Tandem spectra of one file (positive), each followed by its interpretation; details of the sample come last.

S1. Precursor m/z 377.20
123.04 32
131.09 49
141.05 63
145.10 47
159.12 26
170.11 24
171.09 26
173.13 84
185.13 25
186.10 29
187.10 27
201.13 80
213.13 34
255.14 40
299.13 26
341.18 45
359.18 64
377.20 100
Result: Tentatively CC1CC2=C(CC3C(C)(CCC4(O)C(C)(C)C5OC5C(=O)C34C)O2)C(=O)O1 or a related isomer (C21H28O6, [M+H]+). Confidence 0.64. Eluted at 3.0 min.
Candidates for C21H28O6 [M+H]+, with the chance of each: CC1CC2=C(CC3C(C)(CCC4(O)C(C)(C)C5OC5C(=O)C34C)O2)C(=O)O1 (23%); Talarolutin C, CC1CC(=O)C2=C(O1)OC1(C)CCC3(O)C(C)(C)C4OC4C(=O)C3(C)C1C2 (6%); something else (71%)

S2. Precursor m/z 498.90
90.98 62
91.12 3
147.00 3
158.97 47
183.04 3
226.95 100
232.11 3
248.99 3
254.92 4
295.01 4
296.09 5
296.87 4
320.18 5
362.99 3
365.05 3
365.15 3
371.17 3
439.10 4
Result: Probably not a sample metabolite as such: salt cluster ion, C7H3O10F6Na6+. Confidence 0.96. Eluted at 7.5 min.

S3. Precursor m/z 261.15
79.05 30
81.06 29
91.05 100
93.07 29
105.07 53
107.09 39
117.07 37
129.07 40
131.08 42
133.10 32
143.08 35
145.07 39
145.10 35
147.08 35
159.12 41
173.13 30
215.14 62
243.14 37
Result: [M+H-H2O]+ of C16H22O4, probably 7-oxobrefeldin A, CC1CCCC=CC2CC(=O)CC2C(O)C=CC(=O)O1. Class: Macrolides and analogues. Confidence 0.88. Eluted at 2.9 min.
Candidates for C16H22O4 [M+H-H2O]+, with the chance of each: 7-oxobrefeldin A, CC1CCCC=CC2CC(=O)CC2C(O)C=CC(=O)O1 (88%); something else (12%)

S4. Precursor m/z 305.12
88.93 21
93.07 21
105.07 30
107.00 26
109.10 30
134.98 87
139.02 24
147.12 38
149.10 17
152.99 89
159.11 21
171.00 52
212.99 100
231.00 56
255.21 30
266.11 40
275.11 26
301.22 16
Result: Best ion formula, uncertain: C20H17O3+. This scan alone may not settle the call. Eluted at 3.0 min.

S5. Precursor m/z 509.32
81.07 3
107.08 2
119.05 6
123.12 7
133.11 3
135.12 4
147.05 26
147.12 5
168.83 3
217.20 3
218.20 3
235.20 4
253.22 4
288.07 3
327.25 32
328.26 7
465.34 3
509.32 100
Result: Best ion formula, uncertain: C30H46NaO5+. Another ion of the same compound would help confirm this. Confidence 0.56. Eluted at 3.4 min.

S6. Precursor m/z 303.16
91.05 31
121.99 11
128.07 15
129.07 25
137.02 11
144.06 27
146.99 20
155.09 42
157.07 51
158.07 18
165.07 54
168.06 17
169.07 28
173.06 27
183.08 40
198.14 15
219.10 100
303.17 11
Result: Best ion formula, uncertain: C18H23O4+. Confidence 0.88. Eluted at 3.8 min.
Candidates for C18H22O4 [M+H]+, with the chance of each: C=C(COC(=O)CC(C)C)C1Cc2cc(C(C)=O)ccc2O1 (21%); something else (79%)

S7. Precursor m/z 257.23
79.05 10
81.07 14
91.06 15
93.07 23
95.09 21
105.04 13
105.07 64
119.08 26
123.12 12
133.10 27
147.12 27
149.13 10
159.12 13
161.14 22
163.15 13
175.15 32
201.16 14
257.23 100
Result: Best ion formula, uncertain: C19H29+. Confidence 0.76. Eluted at 4.5 min.

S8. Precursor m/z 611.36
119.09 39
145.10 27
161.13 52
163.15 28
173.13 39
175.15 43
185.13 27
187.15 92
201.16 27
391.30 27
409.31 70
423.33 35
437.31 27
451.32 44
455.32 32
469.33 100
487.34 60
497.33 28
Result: Best ion formula, uncertain: C32H52NO10+. The selected precursor is its M+1 isotope peak. Confidence 0.52. Eluted at 3.7 min.

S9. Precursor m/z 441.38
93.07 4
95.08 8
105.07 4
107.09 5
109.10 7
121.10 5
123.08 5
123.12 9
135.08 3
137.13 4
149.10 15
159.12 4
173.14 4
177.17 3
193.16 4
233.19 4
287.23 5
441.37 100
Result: Best ion formula, uncertain: C30H49O2+. Confidence 0.84. Eluted at 5.1 min.
Candidates for C30H48O2 [M+H]+, with the chance of each: 11-oxo-alpha-amyrin, CC1CCC2(C)CCC3(C)C(=CC(=O)C4C5(C)CCC(O)C(C)(C)C5CCC43C)C2C1C (21%); 11-oxo-beta-amyrin, CC1(C)CCC2(C)CCC3(C)C(=CC(=O)C4C5(C)CCC(O)C(C)(C)C5CCC43C)C2C1 (3%); something else (76%)

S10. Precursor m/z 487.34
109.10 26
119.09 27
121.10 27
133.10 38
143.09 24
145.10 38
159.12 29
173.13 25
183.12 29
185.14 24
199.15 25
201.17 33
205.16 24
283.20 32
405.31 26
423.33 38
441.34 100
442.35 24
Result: Best ion formula, uncertain: C30H47O5+. Another ion of the same compound would help confirm this. Confidence 0.58. Eluted at 3.1 min.

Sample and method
MS platform: Maxis II HD Bruker q-TOF
Study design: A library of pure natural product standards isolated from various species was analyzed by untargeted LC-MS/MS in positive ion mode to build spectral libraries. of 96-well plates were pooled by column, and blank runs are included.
Run type: standard
Study: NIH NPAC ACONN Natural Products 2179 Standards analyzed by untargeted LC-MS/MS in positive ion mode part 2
